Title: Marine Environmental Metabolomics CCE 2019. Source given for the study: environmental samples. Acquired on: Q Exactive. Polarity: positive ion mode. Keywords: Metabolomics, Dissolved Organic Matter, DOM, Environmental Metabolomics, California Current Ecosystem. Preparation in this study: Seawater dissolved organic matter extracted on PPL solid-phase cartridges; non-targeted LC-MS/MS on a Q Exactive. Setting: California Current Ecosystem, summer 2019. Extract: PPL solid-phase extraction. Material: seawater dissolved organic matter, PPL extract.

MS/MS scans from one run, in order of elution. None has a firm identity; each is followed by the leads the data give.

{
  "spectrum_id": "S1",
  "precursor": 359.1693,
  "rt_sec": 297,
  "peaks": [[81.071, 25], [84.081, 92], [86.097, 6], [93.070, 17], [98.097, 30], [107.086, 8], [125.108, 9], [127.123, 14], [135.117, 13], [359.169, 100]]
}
By mass alone: 135.117 C10H15+, 127.123 C7H15N2+, 125.108 C7H13N2+, 107.086 C8H11+, 98.097 C6H12N+, 93.070 C7H9+, 86.097 C5H12N+, 84.081 C5H10N+, 81.071 C6H9+.

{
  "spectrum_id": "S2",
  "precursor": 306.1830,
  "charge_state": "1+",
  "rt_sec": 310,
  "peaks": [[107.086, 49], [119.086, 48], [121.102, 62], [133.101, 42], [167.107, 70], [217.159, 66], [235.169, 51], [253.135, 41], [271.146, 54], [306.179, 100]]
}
Losses from the precursor: H2O + NH3 to 271.146. By mass alone: 119.086 C9H11+, 107.086 C8H11+.

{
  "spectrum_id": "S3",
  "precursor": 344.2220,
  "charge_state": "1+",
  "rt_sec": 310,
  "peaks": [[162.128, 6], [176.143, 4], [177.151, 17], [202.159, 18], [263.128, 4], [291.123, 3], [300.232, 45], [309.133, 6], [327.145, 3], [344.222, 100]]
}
Composition C21H30NO3+; not identified further.

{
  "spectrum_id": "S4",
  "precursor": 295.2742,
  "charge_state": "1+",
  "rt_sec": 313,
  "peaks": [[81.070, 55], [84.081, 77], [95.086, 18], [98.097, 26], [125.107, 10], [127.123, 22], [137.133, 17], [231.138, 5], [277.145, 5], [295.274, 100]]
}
Best ion formula, uncertain: C18H35N2O+.
Assigned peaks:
295.274 precursor
137.133 C10H17+
127.123 C7H15N2+
125.107 C7H13N2+
98.097 C6H12N+
95.086 C7H11+
84.081 C5H10N+
81.070 C6H9+

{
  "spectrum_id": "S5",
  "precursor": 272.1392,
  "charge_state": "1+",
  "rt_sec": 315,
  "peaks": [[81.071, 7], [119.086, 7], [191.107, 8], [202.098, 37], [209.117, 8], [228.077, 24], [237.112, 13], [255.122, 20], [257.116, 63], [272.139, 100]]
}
By mass alone: 119.086 C9H11+, 81.071 C6H9+.

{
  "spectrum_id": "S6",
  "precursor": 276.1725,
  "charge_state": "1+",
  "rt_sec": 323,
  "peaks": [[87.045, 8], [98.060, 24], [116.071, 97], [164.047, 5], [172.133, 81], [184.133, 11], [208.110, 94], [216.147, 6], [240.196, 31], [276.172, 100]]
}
Losses from the precursor: HCl to 240.196, C5H8 to 208.110. By mass alone: 172.133 C9H18NO2+, 116.071 C5H10NO2+, 98.060 C5H8NO+, 87.045 C4H7O2+.

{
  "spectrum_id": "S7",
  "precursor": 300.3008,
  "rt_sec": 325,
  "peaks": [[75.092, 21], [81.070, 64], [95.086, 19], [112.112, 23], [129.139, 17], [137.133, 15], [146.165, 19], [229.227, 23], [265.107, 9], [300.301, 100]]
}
C17H38N3O+; most likely C17H37N3O as [M+H]+. No structure assigned.
Assigned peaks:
300.301 precursor
229.227 C13H29N2O+
146.165 C7H20N3+
137.133 C10H17+
129.139 C7H17N2+
112.112 C7H14N+
95.086 C7H11+
81.070 C6H9+
75.092 C3H11N2+

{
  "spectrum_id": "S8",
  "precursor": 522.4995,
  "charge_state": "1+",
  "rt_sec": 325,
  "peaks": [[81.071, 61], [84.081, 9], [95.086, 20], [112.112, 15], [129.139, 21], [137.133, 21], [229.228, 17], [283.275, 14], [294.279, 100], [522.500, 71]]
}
Candidate ion formulas, none certain: C32H64N3O2+ (score 0.30, explains 100%). By mass alone: 137.133 C10H17+, 129.139 C7H17N2+, 112.112 C7H14N+, 95.086 C7H11+, 84.081 C5H10N+, 81.071 C6H9+.

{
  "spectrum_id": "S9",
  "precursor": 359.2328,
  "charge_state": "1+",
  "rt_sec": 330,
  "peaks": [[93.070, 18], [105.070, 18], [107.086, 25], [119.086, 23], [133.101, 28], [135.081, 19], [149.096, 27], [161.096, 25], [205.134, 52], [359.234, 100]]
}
C21H31N2O3+; most likely C21H30N2O3 as [M+H]+. No structure assigned. A better scan would help confirm this.
Assigned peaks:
359.234 precursor
205.134 C12H17N2O+
161.096 C11H13O+
149.096 C10H13O+
135.081 C9H11O+
119.086 C9H11+
107.086 C8H11+
105.070 C8H9+
93.070 C7H9+

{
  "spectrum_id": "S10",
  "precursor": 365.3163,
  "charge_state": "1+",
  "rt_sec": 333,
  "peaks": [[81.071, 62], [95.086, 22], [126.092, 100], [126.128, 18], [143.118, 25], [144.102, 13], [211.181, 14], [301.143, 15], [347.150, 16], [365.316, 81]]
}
Best ion formula, uncertain: C22H41N2O2+. This spectrum alone may not be enough to confirm it.
Assigned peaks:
365.316 precursor
211.181 C12H23N2O+
144.102 C7H14NO2+
143.118 C7H15N2O+
126.128 C8H16N+
126.092 C7H12NO+
95.086 C7H11+
81.071 C6H9+

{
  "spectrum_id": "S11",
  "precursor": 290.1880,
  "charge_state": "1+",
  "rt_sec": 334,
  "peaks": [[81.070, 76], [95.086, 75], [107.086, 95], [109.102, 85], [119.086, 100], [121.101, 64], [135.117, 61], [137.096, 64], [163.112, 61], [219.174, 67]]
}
Candidate ion formulas, none certain: C14H29NO3P+ (score 0.46, explains 76%). By mass alone: 137.096 C9H13O+, 135.117 C10H15+, 119.086 C9H11+, 109.102 C8H13+, 107.086 C8H11+, 95.086 C7H11+, 81.070 C6H9+.

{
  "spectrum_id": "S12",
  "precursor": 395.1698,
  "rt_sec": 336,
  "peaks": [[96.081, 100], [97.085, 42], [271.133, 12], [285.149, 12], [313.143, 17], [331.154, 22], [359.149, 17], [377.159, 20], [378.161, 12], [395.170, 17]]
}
C20H27O8+; most likely C20H26O8 as [M+H]+. No structure assigned.

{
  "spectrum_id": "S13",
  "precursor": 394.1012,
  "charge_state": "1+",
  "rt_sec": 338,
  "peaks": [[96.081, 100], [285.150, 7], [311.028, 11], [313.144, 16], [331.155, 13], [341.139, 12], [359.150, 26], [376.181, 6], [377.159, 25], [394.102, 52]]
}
By mass alone: 96.081 C6H10N+.

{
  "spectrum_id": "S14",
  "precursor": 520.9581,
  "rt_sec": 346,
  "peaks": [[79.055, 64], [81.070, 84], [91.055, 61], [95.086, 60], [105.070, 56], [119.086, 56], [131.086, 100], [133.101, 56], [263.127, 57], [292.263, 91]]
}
By mass alone: 131.086 C10H11+, 119.086 C9H11+, 105.070 C8H9+, 95.086 C7H11+, 91.055 C7H7+, 81.070 C6H9+, 79.055 C6H7+.

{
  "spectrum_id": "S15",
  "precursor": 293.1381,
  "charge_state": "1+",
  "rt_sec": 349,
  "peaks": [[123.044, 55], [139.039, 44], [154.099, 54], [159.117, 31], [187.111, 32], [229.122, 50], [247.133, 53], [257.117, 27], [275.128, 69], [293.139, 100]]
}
Losses from the precursor: H2O to 275.128, 2 H2O to 257.117, CH2O2 to 247.133, CH2O2 + H2O to 229.122. By mass alone: 159.117 C12H15+, 139.039 C7H7O3+, 123.044 C7H7O2+.

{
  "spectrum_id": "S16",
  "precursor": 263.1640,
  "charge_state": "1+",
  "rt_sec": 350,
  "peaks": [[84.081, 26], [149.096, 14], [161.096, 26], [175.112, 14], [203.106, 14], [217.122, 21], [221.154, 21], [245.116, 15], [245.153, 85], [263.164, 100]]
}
Losses from the precursor: H2O to 245.153, C2H2O to 221.154, C2H6O to 217.122. By mass alone: 149.096 C10H13O+, 84.081 C5H10N+.

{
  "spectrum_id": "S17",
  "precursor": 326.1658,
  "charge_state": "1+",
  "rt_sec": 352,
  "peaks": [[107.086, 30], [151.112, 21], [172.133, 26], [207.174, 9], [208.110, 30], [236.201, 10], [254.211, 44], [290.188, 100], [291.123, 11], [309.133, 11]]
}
By mass alone: 107.086 C8H11+.

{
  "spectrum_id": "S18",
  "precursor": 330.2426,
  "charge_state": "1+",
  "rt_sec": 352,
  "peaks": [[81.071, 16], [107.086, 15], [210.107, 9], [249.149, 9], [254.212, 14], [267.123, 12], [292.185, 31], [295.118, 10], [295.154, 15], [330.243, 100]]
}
By mass alone: 107.086 C8H11+, 81.071 C6H9+.

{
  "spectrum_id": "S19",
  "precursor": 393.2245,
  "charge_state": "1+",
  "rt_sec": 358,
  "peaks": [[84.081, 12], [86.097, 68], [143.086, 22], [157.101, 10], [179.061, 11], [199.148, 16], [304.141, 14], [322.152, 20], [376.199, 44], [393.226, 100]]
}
Losses from the precursor: NH3 to 376.199. By mass alone: 157.101 C12H13+, 143.086 C11H11+, 86.097 C5H12N+, 84.081 C5H10N+.

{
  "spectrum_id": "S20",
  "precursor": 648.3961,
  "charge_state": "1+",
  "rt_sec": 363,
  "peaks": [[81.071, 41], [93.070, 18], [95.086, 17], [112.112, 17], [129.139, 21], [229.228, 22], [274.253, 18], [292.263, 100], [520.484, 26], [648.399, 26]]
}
Best ion formula, uncertain: C32H58NO12+. This spectrum alone may not be enough to confirm it.
Assigned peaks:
648.399 precursor
292.263 C19H34NO+
274.253 C19H32N+
95.086 C7H11+
93.070 C7H9+
81.071 C6H9+

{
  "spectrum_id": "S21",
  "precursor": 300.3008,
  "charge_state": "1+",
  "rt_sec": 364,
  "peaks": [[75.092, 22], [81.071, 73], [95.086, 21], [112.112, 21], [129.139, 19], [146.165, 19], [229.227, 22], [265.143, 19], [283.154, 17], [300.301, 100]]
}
C17H38N3O+; most likely C17H37N3O as [M+H]+. No structure assigned.
Assigned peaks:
300.301 precursor
229.227 C13H29N2O+
146.165 C7H20N3+
129.139 C7H17N2+
112.112 C7H14N+
95.086 C7H11+
81.071 C6H9+
75.092 C3H11N2+

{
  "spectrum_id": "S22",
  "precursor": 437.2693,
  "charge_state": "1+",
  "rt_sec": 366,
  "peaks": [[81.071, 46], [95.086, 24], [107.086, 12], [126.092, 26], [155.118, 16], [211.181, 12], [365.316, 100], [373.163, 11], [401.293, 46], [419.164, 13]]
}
By mass alone: 126.092 C7H12NO+, 107.086 C8H11+, 95.086 C7H11+, 81.071 C6H9+.

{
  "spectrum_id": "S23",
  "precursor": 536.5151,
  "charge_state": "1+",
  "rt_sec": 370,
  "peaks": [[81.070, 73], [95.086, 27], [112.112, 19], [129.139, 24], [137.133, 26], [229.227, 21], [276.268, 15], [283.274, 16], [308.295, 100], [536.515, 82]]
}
By mass alone: 137.133 C10H17+, 129.139 C7H17N2+, 112.112 C7H14N+, 95.086 C7H11+, 81.070 C6H9+.

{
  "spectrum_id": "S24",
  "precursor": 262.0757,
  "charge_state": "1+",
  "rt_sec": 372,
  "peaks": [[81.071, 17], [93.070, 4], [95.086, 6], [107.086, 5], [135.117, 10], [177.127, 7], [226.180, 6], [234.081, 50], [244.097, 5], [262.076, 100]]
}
Losses from the precursor: CO to 234.081. By mass alone: 107.086 C8H11+, 95.086 C7H11+, 93.070 C7H9+, 81.071 C6H9+.

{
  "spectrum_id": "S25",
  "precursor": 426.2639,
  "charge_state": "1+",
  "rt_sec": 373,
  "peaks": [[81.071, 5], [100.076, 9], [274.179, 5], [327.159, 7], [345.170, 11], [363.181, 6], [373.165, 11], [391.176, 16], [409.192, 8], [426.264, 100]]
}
By mass alone: 100.076 C5H10NO+, 81.071 C6H9+.

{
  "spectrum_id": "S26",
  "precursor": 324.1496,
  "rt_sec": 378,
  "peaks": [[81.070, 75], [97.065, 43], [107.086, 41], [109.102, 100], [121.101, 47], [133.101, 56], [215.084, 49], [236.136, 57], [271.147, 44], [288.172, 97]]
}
By mass alone: 109.102 C8H13+, 107.086 C8H11+, 97.065 C6H9O+, 81.070 C6H9+.

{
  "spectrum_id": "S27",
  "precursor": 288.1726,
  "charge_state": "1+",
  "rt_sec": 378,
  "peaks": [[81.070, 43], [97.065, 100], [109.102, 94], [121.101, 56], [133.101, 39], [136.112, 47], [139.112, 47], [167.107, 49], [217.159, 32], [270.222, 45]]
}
Candidate ion formulas, none certain: C14H27NO3P+ (score 0.17, explains 90%). By mass alone: 139.112 C9H15O+, 136.112 C9H14N+, 109.102 C8H13+, 97.065 C6H9O+, 81.070 C6H9+.

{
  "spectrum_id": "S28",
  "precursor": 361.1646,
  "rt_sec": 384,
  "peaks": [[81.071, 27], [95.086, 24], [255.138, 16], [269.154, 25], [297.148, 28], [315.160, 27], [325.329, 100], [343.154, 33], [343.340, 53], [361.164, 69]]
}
Composition C20H25O6+; not identified further.
Assigned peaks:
361.164 precursor
343.154 C20H23O5+
315.160 C19H23O4+
297.148 C19H21O3+
269.154 C18H21O2+
255.138 C17H19O2+
95.086 C7H11+
81.071 C6H9+

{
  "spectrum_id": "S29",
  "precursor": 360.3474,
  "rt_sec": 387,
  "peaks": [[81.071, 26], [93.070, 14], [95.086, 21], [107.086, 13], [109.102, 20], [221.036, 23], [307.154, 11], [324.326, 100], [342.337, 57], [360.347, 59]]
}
C21H46NO3+; most likely C21H45NO3 as [M+H]+. No structure assigned.
Assigned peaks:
360.347 precursor
324.326 C21H42NO+
109.102 C8H13+
107.086 C8H11+
95.086 C7H11+
93.070 C7H9+
81.071 C6H9+

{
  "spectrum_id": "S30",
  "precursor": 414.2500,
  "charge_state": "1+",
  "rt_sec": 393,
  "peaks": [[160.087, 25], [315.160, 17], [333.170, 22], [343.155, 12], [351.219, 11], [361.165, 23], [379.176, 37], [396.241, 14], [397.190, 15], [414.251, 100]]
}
Losses from the precursor: H2O to 396.241. By mass alone: 160.087 C9H10N3+.

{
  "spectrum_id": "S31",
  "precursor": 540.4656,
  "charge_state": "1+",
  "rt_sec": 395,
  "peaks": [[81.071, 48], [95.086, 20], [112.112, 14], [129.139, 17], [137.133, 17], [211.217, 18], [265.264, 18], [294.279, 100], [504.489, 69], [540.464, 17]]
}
By mass alone: 137.133 C10H17+, 129.139 C7H17N2+, 112.112 C7H14N+, 95.086 C7H11+, 81.071 C6H9+.

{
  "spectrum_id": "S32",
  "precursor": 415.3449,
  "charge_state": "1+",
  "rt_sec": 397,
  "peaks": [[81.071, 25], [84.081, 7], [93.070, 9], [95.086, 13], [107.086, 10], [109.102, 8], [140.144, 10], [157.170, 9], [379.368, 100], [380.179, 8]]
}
Losses from the precursor: HCl to 379.368. By mass alone: 140.144 C9H18N+, 109.102 C8H13+, 107.086 C8H11+, 95.086 C7H11+, 93.070 C7H9+, 84.081 C5H10N+, 81.071 C6H9+.

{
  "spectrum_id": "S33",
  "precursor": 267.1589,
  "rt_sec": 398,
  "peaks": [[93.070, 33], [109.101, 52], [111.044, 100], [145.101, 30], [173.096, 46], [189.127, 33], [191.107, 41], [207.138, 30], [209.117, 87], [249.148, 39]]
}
C15H23O4+; most likely C15H22O4 as [M+H]+. No structure assigned.
Assigned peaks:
249.148 C15H21O3+
209.117 C12H17O3+
207.138 C13H19O2+
191.107 C12H15O2+
189.127 C13H17O+
173.096 C12H13O+
111.044 C6H7O2+
109.101 C8H13+
93.070 C7H9+

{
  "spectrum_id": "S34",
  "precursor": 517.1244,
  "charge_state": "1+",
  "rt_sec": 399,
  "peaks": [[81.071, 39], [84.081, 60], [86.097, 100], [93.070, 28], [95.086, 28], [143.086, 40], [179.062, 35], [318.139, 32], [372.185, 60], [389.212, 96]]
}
By mass alone: 143.086 C11H11+, 95.086 C7H11+, 93.070 C7H9+, 86.097 C5H12N+, 84.081 C5H10N+, 81.071 C6H9+.
